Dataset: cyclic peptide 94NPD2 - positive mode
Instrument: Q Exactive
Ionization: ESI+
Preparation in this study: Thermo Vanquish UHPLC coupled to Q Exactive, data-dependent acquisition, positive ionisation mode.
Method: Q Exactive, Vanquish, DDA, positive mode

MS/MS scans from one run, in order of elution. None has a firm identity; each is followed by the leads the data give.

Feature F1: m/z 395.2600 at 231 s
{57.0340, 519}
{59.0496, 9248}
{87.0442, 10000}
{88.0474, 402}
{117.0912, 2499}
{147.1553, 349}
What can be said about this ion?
Best ion formula, uncertain: C19H39O8+. Confidence 0.79.

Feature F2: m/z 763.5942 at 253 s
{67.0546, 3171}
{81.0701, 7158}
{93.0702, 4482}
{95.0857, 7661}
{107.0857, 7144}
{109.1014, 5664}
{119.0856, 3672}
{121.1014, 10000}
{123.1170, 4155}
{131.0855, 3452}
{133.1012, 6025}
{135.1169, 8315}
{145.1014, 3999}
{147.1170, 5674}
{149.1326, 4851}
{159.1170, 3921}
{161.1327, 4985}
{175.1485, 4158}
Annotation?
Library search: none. No confident formula. Fragments with one fitting formula: 147.1170 C11H15+, 121.1014 C9H13+, 107.0857 C8H11+, 95.0857 C7H11+, 81.0701 C6H9+.

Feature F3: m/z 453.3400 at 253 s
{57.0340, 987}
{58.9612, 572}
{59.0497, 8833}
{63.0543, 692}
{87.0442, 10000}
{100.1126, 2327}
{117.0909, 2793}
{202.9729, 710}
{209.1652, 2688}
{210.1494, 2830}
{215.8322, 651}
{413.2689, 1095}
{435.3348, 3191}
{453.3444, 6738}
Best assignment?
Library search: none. No confident formula. Fragments with one fitting formula: 100.1126 C6H14N+, 87.0442 C4H7O2+, 59.0497 C3H7O+, 57.0340 C3H5O+.

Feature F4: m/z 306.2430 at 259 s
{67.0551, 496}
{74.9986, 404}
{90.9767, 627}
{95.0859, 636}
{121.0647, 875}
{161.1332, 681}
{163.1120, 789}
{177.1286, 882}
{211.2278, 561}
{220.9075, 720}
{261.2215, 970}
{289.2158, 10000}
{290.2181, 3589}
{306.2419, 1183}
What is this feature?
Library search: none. No confident formula. Losses from the precursor: NH3 to 289.2158. Fragments with one fitting formula: 161.1332 C12H17+, 95.0859 C7H11+.

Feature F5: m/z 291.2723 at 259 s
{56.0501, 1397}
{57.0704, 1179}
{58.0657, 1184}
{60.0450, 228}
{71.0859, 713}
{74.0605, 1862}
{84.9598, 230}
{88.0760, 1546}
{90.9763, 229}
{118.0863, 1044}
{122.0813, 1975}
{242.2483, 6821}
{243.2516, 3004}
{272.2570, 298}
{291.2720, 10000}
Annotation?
Best ion formula, uncertain: C16H36NO3+. The selected precursor is its M+1 isotope peak. Confidence 0.72.

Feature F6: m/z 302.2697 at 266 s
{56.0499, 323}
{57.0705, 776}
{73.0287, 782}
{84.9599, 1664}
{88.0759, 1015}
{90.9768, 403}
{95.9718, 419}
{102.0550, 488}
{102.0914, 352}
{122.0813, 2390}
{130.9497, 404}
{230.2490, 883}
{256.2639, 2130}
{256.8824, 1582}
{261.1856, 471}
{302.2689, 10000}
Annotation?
Best ion formula, uncertain: C17H36NO3+. This scan alone may not settle the call. Confidence 0.89.

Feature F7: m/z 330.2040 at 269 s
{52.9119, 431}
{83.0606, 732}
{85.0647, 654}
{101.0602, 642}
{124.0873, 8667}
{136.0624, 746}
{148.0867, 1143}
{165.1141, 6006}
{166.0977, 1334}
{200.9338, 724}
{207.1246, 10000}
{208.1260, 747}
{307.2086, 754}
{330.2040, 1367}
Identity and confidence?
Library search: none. Candidate ion formulas, none certain: C15H28N3O5+, score 0.17. Fragments with one fitting formula: 83.0606 C4H7N2+.

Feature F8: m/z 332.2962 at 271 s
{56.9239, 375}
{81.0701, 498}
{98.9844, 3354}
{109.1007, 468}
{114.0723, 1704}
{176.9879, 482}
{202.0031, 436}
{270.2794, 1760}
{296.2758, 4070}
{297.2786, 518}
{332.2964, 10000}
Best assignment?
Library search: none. No confident formula. Losses from the precursor: 2 H2O to 296.2758. Fragments with one fitting formula: 81.0701 C6H9+.

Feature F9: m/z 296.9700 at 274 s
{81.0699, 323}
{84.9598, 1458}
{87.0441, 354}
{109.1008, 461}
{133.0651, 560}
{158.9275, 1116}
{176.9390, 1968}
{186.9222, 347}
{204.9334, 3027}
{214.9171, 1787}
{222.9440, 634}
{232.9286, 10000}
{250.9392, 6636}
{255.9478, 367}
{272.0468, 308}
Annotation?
Likely inorganic or metal-containing ion. Confidence 0.80.

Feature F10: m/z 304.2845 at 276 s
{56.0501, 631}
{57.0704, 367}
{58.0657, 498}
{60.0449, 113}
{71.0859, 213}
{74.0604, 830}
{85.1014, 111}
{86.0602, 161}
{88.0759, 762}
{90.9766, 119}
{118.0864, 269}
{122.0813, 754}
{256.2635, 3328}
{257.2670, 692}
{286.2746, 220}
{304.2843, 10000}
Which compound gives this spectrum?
[M+H]+ of C17H37NO3; a weak lead is N,N-bis(2-hydroxyethyl)tridecan-1-amine oxide, CCCCCCCCCCCCC[N+]([O-])(CCO)CCO or something close to it. Class: Organonitrogen compounds. Confidence 0.56.
Possible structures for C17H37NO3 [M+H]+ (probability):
- N,N-bis(2-hydroxyethyl)tridecan-1-amine oxide, CCCCCCCCCCCCC[N+]([O-])(CCO)CCO, p=0.56
- not listed, p=0.44

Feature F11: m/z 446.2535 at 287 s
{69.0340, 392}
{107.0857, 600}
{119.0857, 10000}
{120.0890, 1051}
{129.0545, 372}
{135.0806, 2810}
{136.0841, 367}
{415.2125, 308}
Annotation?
Fragment formulas: 135.0806 C9H11O+, 119.0857 C9H11+. C25H36NO6+; most likely C25H32O6 as [M+NH4]+. No structure assigned. Confidence 0.89.
Possible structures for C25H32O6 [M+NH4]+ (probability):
- Cc1ccc(C2OC(C(O)CO)C3OC(c4ccc(C)c(C)c4)OC(C)C3O2)cc1C, p=0.13
- Cc1ccc(C2OC3COC(c4ccc(C(C)C)cc4)OC3C(C(O)CO)O2)cc1C, p=0.09
- Cc1ccc(C2OCC3OC(c4ccc(C(C)C)cc4)OC(C(O)CO)C3O2)cc1C, p=0.05
- not listed, p=0.73

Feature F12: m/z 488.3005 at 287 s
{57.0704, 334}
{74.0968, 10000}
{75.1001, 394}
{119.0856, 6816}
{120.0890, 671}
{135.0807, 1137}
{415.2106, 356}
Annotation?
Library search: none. Candidate ion formulas, none certain: C28H42NO6+, score 0.47. Fragments with one fitting formula: 119.0856 C9H11+, 74.0968 C4H12N+.

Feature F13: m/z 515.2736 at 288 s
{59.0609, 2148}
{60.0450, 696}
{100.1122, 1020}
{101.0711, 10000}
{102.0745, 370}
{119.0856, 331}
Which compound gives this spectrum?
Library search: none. No confident formula. Fragments with one fitting formula: 101.0711 C4H9N2O+, 100.1122 C6H14N+, 60.0450 C2H6NO+, 59.0609 C2H7N2+.

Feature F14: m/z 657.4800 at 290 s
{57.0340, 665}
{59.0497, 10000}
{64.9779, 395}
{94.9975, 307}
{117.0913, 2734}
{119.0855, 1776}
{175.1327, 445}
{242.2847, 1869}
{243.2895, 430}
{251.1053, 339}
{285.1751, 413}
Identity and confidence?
[M+H]+ of C33H68O12, probably PPG (11), CC(O)COC(C)COC(C)COC(C)COC(C)COC(C)COC(C)COC(C)COC(C)COC(C)COC(C)CO. Confidence 0.76.
Possible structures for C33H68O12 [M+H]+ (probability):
- PPG (11), CC(O)COC(C)COC(C)COC(C)COC(C)COC(C)COC(C)COC(C)COC(C)COC(C)COC(C)CO, p=0.76
- not listed, p=0.24

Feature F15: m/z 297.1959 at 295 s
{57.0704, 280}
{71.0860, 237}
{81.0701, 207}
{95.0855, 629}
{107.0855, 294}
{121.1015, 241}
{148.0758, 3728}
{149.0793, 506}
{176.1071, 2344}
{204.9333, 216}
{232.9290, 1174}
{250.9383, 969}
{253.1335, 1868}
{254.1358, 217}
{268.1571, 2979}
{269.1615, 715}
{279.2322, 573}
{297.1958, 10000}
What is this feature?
Peaks explained: 253.1335 C16H17N2O+, 176.1071 C11H14NO+, 148.0758 C9H10NO+, 107.0855 C8H11+, 95.0855 C7H11+, 57.0704 C4H9+. C19H25N2O+; most likely C19H24N2O as [M+H]+. No structure assigned. Class: Benzene and substituted derivatives. Confidence 0.85.
Possible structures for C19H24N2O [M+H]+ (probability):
- [4-(diethylamino)phenyl]-[4-(ethylamino)phenyl]methanone, CCNc1ccc(C(=O)c2ccc(N(CC)CC)cc2)cc1, p=0.11
- [4-(diethylamino)phenyl]-[4-(dimethylamino)phenyl]methanone, CCN(CC)c1ccc(C(=O)c2ccc(N(C)C)cc2)cc1, p=0.07
- not listed, p=0.82

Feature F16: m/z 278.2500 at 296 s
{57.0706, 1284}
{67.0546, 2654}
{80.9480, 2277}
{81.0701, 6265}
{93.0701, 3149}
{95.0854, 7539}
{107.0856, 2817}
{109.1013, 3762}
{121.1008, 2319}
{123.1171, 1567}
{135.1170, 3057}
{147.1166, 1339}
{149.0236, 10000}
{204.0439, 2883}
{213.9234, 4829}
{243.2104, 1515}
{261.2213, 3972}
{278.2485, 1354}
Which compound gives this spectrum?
Best ion formula, uncertain: C18H32NO+. Confidence 0.88.

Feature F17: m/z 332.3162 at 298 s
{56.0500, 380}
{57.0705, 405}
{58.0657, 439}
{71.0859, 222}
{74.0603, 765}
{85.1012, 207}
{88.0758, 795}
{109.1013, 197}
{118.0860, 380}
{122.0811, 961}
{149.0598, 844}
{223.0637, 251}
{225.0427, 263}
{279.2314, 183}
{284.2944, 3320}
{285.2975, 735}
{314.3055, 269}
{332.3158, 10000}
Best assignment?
Best ion formula, uncertain: C19H42NO3+. Confidence 0.82.
Possible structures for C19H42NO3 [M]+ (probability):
- CCCCCCCCCCCCCCC[N+](O)(CCO)CCO (in silico), p=0.14
- not listed, p=0.86

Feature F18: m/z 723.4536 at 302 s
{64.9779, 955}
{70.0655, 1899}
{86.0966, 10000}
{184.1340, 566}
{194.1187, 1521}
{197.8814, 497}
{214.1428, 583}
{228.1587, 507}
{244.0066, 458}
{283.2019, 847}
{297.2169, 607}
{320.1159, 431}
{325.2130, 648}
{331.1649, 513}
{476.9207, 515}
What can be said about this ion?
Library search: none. No confident formula. Fragments with one fitting formula: 86.0966 C5H12N+, 70.0655 C4H8N+. Possible markers: 86.0966 (leucine or isoleucine immonium), 70.0655 (proline immonium).

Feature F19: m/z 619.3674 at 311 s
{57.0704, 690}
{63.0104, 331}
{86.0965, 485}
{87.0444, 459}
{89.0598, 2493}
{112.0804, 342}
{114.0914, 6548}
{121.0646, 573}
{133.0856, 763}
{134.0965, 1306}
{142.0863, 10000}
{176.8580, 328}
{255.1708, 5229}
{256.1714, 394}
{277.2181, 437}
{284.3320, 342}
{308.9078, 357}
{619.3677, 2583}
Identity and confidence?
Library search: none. No confident formula. Fragments with one fitting formula: 89.0598 C4H9O2+, 57.0704 C4H9+. Possible markers: 89.0598 (polyethylene glycol unit).

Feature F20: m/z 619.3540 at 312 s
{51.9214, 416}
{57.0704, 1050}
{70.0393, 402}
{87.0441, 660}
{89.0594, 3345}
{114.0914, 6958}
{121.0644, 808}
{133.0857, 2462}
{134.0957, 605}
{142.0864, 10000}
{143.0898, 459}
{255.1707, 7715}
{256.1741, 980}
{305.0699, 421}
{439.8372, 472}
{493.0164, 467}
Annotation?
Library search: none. No confident formula. Fragments with one fitting formula: 89.0594 C4H9O2+, 87.0441 C4H7O2+, 57.0704 C4H9+. Possible markers: 89.0594 (polyethylene glycol unit).

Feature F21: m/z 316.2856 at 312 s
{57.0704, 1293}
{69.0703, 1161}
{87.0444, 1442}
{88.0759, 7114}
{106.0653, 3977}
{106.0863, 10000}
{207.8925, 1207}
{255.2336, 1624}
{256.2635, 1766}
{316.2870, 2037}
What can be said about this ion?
[M+H]+ of C18H37NO3; a weak lead is N,N-bis(2-hydroxyethyl)tetradecanamide, CCCCCCCCCCCCCC(=O)N(CCO)CCO or something close to it. Class: Fatty Acyls. Confidence 0.61.
Possible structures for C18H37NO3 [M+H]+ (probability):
- N,N-bis(2-hydroxyethyl)tetradecanamide, CCCCCCCCCCCCCC(=O)N(CCO)CCO, p=0.61
- not listed, p=0.39

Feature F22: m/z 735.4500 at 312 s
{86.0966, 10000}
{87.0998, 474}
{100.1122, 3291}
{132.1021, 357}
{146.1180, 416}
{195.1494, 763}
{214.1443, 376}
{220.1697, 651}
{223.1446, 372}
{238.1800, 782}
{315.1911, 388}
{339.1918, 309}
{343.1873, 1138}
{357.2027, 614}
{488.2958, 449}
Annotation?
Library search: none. No confident formula. Fragments with one fitting formula: 100.1122 C6H14N+, 86.0966 C5H12N+. Possible markers: 86.0966 (leucine or isoleucine immonium).

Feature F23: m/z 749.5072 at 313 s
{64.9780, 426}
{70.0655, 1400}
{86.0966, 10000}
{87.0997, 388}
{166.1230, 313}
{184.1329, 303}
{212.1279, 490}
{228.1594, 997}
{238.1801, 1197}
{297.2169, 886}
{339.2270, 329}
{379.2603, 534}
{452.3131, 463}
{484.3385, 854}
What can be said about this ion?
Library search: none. Candidate ion formulas, none certain: C40H74KN2O8+, score 0.09. Fragments with one fitting formula: 86.0966 C5H12N+, 70.0655 C4H8N+. Possible markers: 86.0966 (leucine or isoleucine immonium).

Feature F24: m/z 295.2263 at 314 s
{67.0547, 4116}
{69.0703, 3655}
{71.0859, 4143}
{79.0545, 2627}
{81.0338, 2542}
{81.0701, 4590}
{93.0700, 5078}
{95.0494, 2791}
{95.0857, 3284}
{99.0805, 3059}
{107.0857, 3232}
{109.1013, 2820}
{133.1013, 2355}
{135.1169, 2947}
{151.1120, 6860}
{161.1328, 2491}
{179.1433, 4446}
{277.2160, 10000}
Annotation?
A weak lead: FA 18:3;O, C18H30O3, [M+H]+. Confidence 0.56.

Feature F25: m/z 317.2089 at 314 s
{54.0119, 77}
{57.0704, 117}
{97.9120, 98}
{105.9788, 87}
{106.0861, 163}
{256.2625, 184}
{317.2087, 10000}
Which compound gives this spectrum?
Composition C18H30NaO3+; not identified further. This ion alone may not settle the call.
